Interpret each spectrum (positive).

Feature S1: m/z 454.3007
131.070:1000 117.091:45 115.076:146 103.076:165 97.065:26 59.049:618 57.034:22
Tentative composition C21H44NO9+. (p = 0.64). Retention 16.5 min.
Peak formulas, by exact mass: 59.049 C3H7O+ | 103.076 C5H11O2+ | 115.076 C6H11O2+ | 117.091 C6H13O2+ | 131.070 C6H11O3+

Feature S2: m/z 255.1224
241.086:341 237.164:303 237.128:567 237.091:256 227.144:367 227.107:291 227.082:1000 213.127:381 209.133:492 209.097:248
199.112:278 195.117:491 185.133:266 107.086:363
Tentative composition C13H19O5+. This scan alone may not settle the call. Retention 16.5 min.

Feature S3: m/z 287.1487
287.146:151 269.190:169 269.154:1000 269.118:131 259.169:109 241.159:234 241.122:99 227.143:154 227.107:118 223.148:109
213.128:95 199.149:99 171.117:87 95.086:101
Fragments with one fitting formula: 171.117 C13H15+, 95.086 C7H11+. Retention 16.5 min.

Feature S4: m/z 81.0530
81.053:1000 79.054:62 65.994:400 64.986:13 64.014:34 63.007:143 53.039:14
Tentative composition C5H6N+. What was isolated is the M+1 isotope of that ion. Retention 16.5 min.

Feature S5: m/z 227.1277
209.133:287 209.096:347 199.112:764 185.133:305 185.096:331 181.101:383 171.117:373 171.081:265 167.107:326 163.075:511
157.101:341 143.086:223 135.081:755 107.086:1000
Ion C12H19O4+, likely [M+H]+ of C12H18O4; structure open. Retention 16.5 min.

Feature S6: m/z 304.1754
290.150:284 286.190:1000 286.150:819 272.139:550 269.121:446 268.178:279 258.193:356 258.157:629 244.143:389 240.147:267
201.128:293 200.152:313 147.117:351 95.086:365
Tentative composition C14H26NO6+. This scan alone may not settle the call. Retention 16.5 min.

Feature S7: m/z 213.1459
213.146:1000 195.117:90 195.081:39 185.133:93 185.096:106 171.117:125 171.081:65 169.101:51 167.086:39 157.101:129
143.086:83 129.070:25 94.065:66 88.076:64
Tentative composition C10H22NaO3+. This ion alone may not settle the call. Retention 16.5 min.

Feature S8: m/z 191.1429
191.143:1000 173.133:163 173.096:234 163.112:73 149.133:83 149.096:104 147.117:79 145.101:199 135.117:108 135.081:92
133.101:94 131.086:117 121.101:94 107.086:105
Composition C13H19O+; not identified further. (p = 1.00). Retention 16.5 min.
Peak formulas, by exact mass: 107.086 C8H11+ (C5H8O lost) | 121.101 C9H13+ (C4H6O lost) | 131.086 C10H11+ (C3H8O lost) | 133.101 C10H13+ (C3H6O lost) | 135.081 C9H11O+ (C4H8 lost) | 135.117 C10H15+ (C3H4O lost) | 145.101 C11H13+ (C2H6O lost) | 147.117 C11H15+ (C2H4O lost) | 149.096 C10H13O+ (C3H6 lost) | 149.133 C11H17+ (C2H2O lost) | 163.112 C11H15O+ (C2H4 lost) | 173.133 C13H17+ (H2O lost) | 191.143 C13H19O+ precursor

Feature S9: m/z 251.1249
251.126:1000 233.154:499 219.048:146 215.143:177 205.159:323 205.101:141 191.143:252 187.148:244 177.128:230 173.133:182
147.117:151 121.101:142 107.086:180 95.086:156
Composition C12H20NaO4+; not identified further. This ion alone may not settle the call. (p = 0.90). Retention 16.5 min.
Peak formulas, by exact mass: 95.086 C7H11+ | 107.086 C8H11+ | 121.101 C9H13+ | 147.117 C11H15+ | 177.128 C12H17O+ (H3NaO3 lost) | 251.126 C12H20NaO4+ precursor

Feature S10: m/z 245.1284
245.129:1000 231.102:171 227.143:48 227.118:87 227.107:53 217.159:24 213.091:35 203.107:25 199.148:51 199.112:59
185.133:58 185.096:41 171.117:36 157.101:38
Neutral losses: H2O to 227.118. Fragments with one fitting formula: 171.117 C13H15+, 157.101 C12H13+. Retention 16.5 min.

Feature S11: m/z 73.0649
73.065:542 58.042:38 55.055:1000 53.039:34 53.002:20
Ion C4H9O+, likely [M+H]+ of C4H8O; structure open. Class: Organooxygen compounds. (p = 0.95). Retention 16.5 min.
Candidates for C4H8O [M+H]+, with the chance of each: Butanone, CCC(C)=O, p=47% | 2-methylpropanal, CC(C)C=O, p=11% | other, p=42%
Peak formulas, by exact mass: 55.055 C4H7+ (H2O lost) | 73.065 C4H9O+ precursor

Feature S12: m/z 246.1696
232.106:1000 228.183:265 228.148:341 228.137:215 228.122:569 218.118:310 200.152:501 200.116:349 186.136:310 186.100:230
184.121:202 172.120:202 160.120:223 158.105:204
Not annotated. Retention 16.6 min.

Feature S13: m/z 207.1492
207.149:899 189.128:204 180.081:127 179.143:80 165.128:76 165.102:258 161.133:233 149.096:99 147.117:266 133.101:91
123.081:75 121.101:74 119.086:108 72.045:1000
Tentatively Isoproturon, CC(C)c1ccc(NC(=O)N(C)C)cc1 (C12H18N2O, [M+H]+). (p = 0.65). Retention 16.6 min.
Candidates for C12H18N2O [M+H]+, with the chance of each: Isoproturon, CC(C)c1ccc(NC(=O)N(C)C)cc1, p=65% | other, p=35%
Peak formulas, by exact mass: 72.045 C3H6NO+ | 119.086 C9H11+ (C3H8N2O lost) | 121.101 C9H13+ (C3H6N2O lost) | 123.081 C8H11O+ (C4H8N2 lost) | 133.101 C10H13+ (C2H6N2O lost) | 147.117 C11H15+ (CH4N2O lost) | 149.096 C10H13O+ (C2H6N2 lost) | 165.102 C9H13N2O+ (C3H6 lost) | 165.128 C11H17O+ (CH2N2 lost) | 207.149 C12H19N2O+ precursor

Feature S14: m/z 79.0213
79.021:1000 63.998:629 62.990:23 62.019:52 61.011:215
Best structure, with high confidence: Dimethyl sulfoxide, C[S+](C)[O-] (C2H6OS, [M+H]+). (p = 0.90). Retention 16.6 min.
Candidates for C2H6OS [M+H]+, with the chance of each: Dimethyl sulfoxide, C[S+](C)[O-], p=90% | other, p=10%
Peak formulas, by exact mass: 61.011 C2H5S+ (H2O lost) | 79.021 C2H7OS+ precursor

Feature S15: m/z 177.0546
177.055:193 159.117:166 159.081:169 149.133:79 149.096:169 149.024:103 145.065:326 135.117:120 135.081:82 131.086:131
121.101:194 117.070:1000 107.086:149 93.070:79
Tentative composition C10H9O3+. Retention 16.6 min.

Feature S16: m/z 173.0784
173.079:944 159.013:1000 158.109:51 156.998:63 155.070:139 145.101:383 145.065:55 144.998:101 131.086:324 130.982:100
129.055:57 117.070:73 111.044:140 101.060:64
Tentative composition C6H14NaO4+. This ion alone may not settle the call. Retention 16.6 min.

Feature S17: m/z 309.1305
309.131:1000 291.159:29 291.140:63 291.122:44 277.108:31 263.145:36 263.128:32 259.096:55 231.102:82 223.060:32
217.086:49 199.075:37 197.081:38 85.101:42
Tentative composition C14H22NaO6+. This ion alone may not settle the call. (p = 0.64). Retention 16.6 min.
Peak formulas, by exact mass: 85.101 C6H13+ | 197.081 C10H13O4+ | 199.075 C13H11O2+ | 217.086 C13H13O3+ (CH9NaO3 lost) | 231.102 C14H15O3+ (H7NaO3 lost) | 291.122 C14H20NaO5+ (H2O lost) | 309.131 C14H22NaO6+ precursor

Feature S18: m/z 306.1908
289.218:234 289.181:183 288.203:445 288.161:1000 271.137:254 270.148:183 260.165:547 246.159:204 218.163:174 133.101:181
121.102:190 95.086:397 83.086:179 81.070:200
Tentative composition C14H28NO6+. This spectrum alone may not be enough to confirm it. Retention 16.6 min.

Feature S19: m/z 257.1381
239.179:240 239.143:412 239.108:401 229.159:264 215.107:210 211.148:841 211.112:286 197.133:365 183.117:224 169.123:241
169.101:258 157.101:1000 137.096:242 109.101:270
Tentative composition C13H21O5+. This ion alone may not settle the call. Retention 16.7 min.

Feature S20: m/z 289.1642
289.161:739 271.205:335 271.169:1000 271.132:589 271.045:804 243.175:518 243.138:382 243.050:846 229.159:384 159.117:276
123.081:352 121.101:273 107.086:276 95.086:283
Tentative composition C14H25O6+. This ion alone may not settle the call. Retention 16.7 min.

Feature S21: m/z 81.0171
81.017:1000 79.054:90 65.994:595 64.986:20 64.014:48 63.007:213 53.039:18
Neutral losses: H2O to 63.007. Retention 16.7 min.

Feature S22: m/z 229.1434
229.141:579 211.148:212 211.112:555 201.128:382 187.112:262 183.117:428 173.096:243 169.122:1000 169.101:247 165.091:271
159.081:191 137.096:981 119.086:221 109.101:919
Ion C12H21O4+, likely [M+H]+ of C12H20O4; structure open. (p = 0.82). Retention 16.7 min.
Candidates for C12H20O4 [M+H]+, with the chance of each: COC(=O)C1CCC(C)(C(=O)OC)C1(C)C, p=7% | 1,10-dimethyl ester-2-decenedioic acid, COC(=O)C=CCCCCCCC(=O)OC, p=5% | other, p=88%
Peak formulas, by exact mass: 109.101 C8H13+ | 119.086 C9H11+ | 137.096 C9H13O+ (C3H8O3 lost) | 159.081 C11H11O+ (CH10O3 lost) | 165.091 C10H13O2+ (C2H8O2 lost) | 169.122 C10H17O2+ (C2H4O2 lost) | 229.141 C12H21O4+ precursor

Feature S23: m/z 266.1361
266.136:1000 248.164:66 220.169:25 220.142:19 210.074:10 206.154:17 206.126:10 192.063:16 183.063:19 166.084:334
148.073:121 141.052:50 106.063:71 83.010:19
Tentatively Icaridin acid, CCC(C)OC(=O)N1CCCCC1CC(=O)O or a related isomer (C12H21NO4, [M+Na]+). (p = 0.58). Retention 16.7 min.
Peak formulas, by exact mass: 83.010 C2H4NaO2+ | 106.063 C5H9NNa+ | 141.052 C5H10NaO3+ | 148.073 C7H11NNaO+ | 166.084 C7H13NNaO2+ | 183.063 C7H12NaO4+ (C5H9N lost) | 192.063 C8H11NNaO3+ (C4H10O lost) | 266.136 C12H21NNaO4+ precursor

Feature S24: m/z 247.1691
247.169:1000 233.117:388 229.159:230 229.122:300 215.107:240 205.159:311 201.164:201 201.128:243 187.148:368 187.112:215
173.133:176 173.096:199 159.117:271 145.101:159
Composition C16H23O2+; not identified further. (p = 0.99). Retention 16.7 min.
Peak formulas, by exact mass: 145.101 C11H13+ | 159.117 C12H15+ (C4H8O2 lost) | 173.096 C12H13O+ (C4H10O lost) | 173.133 C13H17+ (C3H6O2 lost) | 187.112 C13H15O+ (C3H8O lost) | 187.148 C14H19+ (C2H4O2 lost) | 201.128 C14H17O+ (C2H6O lost) | 201.164 C15H21+ (CH2O2 lost) | 205.159 C14H21O+ (C2H2O lost) | 229.159 C16H21O+ (H2O lost) | 247.169 C16H23O2+ precursor

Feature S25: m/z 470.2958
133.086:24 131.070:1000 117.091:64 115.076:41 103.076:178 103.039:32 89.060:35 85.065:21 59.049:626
Ion C21H44NO10+, likely [M+NH4]+ of C21H40O10; structure open. (p = 0.82). Retention 16.7 min.
Peak formulas, by exact mass: 59.049 C3H7O+ | 103.076 C5H11O2+ | 115.076 C6H11O2+ | 117.091 C6H13O2+ | 131.070 C6H11O3+

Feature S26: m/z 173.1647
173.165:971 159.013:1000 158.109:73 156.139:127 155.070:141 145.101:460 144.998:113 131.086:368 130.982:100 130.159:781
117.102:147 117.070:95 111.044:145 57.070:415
Ion C9H21N2O+, likely [M+H]+ of C9H20N2O; structure open. Retention 16.7 min.

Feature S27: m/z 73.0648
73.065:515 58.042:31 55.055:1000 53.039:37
Ion C4H9O+, likely [M+H]+ of C4H8O; structure open. Class: Organooxygen compounds. (p = 0.95). Retention 16.7 min.
Candidates for C4H8O [M+H]+, with the chance of each: Butanone, CCC(C)=O, p=47% | 2-methylpropanal, CC(C)C=O, p=11% | other, p=42%
Peak formulas, by exact mass: 55.055 C4H7+ (H2O lost) | 73.065 C4H9O+ precursor

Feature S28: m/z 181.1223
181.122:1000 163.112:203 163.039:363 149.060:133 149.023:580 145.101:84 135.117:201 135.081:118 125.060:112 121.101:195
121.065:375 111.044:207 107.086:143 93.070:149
Composition C11H17O2+; not identified further. (p = 0.99). Retention 16.7 min.
Peak formulas, by exact mass: 93.070 C7H9+ (C4H8O2 lost) | 107.086 C8H11+ (C3H6O2 lost) | 111.044 C6H7O2+ (C5H10 lost) | 121.065 C8H9O+ (C3H8O lost) | 121.101 C9H13+ (C2H4O2 lost) | 125.060 C7H9O2+ (C4H8 lost) | 135.081 C9H11O+ (C2H6O lost) | 135.117 C10H15+ (CH2O2 lost) | 145.101 C11H13+ (2 H2O lost) | 163.112 C11H15O+ (H2O lost) | 181.122 C11H17O2+ precursor

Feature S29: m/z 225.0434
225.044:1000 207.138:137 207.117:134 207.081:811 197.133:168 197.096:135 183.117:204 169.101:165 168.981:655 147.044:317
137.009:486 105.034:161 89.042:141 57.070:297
Tentative composition C8H17OS3+. Retention 16.7 min.

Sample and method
Acquired on: Q Exactive HF
Study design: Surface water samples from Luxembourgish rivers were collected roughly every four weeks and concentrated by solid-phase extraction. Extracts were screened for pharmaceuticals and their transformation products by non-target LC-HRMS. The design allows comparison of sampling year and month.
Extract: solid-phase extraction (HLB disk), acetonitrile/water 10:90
Setting: river, Luxembourg monitoring
Material: river surface water
Method: LC-HRMS Q Exactive HF, positive mode
Title: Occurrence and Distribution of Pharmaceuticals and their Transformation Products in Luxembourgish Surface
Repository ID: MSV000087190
